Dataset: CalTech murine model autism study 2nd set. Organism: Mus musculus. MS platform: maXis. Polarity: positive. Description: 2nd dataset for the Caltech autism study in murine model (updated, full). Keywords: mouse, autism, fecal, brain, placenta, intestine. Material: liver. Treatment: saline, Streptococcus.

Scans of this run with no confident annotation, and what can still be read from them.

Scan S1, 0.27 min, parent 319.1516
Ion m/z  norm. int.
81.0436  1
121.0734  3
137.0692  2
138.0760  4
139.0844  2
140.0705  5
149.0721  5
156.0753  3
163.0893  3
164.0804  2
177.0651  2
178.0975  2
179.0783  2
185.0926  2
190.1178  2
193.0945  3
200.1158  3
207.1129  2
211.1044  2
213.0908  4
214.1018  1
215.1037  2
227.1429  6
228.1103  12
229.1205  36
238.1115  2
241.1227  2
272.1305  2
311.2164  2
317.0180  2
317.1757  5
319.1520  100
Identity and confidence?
Unassigned.

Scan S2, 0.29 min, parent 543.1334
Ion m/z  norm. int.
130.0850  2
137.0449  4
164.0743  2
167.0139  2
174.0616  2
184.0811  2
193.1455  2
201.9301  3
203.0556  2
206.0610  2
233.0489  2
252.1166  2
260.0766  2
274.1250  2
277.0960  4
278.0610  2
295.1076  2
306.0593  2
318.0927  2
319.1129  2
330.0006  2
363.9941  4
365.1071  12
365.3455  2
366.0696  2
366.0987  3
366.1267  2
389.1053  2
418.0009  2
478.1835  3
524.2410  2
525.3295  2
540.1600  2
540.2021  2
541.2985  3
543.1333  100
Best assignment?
Formula candidates: C17H28N4O14P+ 0.11.

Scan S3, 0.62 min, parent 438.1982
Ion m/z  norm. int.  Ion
86.0962  24  C5H12N+
97.0240  5
127.0366  7
130.0501  31  C5H8NO3+
132.1026  100  C6H14NO2+
133.1097  7
142.0506  14  C6H8NO3+
145.0502  45  C6H9O4+
146.0526  9
154.0556  6
155.0280  5
192.0644  21
226.0717  42  C10H12NO5+
231.0825  13  C17H11O+
238.0713  31  C11H12NO5+
239.0797  4
256.0837  36
257.0801  4
257.9963  5
274.0926  47  C11H16NO7+
275.0961  12
276.1422  8
281.1444  4
288.0992  5
298.9993  4
307.1011  12  C12H19O9+
323.1100  5
350.9137  4
424.1786  11
436.1573  9
438.1995  19  precursor
What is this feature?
Best ion formula, uncertain: C18H32NO11+.

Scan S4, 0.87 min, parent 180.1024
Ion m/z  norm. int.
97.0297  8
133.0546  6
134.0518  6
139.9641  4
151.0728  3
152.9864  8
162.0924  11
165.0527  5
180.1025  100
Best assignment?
Likely formula C10H13NO2 ([M+H]+, ion C10H14NO2+).

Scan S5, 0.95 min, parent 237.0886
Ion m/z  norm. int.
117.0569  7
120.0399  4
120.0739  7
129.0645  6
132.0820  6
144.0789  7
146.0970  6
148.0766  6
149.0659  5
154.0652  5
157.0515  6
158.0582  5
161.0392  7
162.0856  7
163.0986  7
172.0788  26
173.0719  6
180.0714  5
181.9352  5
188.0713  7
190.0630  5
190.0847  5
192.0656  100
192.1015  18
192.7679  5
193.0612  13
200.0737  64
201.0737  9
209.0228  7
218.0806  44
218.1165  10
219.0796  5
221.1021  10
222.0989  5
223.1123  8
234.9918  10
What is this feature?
Best ion formula, uncertain: C11H13N2O4+. This scan alone may not settle the call. Much of the strong signal is not assigned to this ion.

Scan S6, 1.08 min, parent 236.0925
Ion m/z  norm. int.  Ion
115.0524  6
117.0551  8  C5H9O3+
120.0603  8
127.0596  8
144.0885  17
145.0838  10
155.0486  6  C11H7O+
162.9886  9
167.0386  9
172.0729  32
174.9654  7
175.0410  6
178.0305  6
185.0455  9
188.0973  7
190.0904  6
191.0789  6
192.1111  22
200.0727  90  C12H10NO2+
206.0849  6
207.0162  8
208.9740  9
217.0025  8
218.0269  12
218.0812  81  C12H12NO3+
218.1393  11
219.0474  9
219.0849  6
219.1177  8
219.1714  6
220.0983  12
236.0921  100  precursor
Which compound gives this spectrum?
Likely formula C12H13NO4 ([M+H]+, ion C12H14NO4+).
Structure candidates for C12H13NO4 [M+H]+, most likely first: 0.08 O=C1C=C2C3C4ON5C3CCC5C2(CC4O)O1; 0.06 11-Hydroxyvermelhotin, CC(O)CC1=CC=CC(=C2C(=O)CNC2=O)O1; 0.04 8-hydroxy-4-(1-hydroxyethyl)quinoline-2-carboxylic acid, CC(O)c1cc(C(=O)O)nc2c1C=CCC2O; 0.82 not listed

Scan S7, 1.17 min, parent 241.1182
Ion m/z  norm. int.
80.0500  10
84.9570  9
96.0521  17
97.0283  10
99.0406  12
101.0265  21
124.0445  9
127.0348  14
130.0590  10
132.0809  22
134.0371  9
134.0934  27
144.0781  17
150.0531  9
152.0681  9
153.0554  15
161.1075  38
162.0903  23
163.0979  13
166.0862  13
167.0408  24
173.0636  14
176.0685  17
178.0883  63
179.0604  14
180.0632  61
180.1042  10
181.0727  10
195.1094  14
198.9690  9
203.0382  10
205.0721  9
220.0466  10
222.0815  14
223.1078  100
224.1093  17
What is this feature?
Best ion formula, uncertain: C11H17N2O4+.

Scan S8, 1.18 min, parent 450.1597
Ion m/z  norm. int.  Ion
81.0335  13  C5H5O+
127.0375  60
128.0400  9
128.0708  9
144.0601  9
145.0513  22
166.0772  10
167.0346  12  C8H7O4+
175.0691  9
180.0676  9
181.0532  21  C12H7NO+•
193.0501  15  C10H9O4+
199.0570  12
205.0480  42
209.0194  9
221.1003  9
226.0809  10
235.0617  9  C12H11O5+
236.0653  9
243.0818  9
245.0641  18
245.1047  12  C14H15NO3+•
253.0405  9
253.0708  39  C12H13O6+
255.0723  10
271.0468  11  C11H11O8+
271.0836  100  C12H15O7+
289.1044  10
293.0601  10
356.0877  11
431.1107  10
433.1358  29  C18H25O12+
434.1258  11
447.1670  9
448.1472  29
448.2216  17
What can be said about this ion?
Best ion formula, uncertain: C18H28NO12+.
